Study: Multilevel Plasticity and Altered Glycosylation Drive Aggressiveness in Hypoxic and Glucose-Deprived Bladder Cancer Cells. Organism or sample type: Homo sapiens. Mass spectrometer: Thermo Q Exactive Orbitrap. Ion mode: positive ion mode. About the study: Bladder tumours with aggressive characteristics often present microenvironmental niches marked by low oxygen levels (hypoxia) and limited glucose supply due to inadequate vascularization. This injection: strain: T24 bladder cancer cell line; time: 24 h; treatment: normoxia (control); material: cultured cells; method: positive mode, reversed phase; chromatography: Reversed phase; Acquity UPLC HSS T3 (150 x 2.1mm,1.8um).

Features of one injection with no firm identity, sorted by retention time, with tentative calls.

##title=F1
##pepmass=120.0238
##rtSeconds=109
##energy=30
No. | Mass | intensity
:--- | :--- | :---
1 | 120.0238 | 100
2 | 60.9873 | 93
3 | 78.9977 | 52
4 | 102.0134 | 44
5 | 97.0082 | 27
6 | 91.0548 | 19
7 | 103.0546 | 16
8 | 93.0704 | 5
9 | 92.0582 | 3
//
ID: Losses from the precursor: H2O to 102.0134. No confident formula. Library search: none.

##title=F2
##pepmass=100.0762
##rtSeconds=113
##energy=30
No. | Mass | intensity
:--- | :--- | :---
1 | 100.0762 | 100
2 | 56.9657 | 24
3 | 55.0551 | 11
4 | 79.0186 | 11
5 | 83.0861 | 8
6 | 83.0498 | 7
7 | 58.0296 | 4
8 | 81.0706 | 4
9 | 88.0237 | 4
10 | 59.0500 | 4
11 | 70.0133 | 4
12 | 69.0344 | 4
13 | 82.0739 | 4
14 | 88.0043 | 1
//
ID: Ion formula probably C5H10NO+. The spectrum may be mixed.

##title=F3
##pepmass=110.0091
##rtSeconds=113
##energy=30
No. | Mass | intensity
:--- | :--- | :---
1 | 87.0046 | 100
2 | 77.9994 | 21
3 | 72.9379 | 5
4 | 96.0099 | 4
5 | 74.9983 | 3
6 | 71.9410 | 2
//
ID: Probably not a sample metabolite as such: magnesium adduct ion, MgC3H4NO2+. (p = 0.76) The spectrum may be mixed.
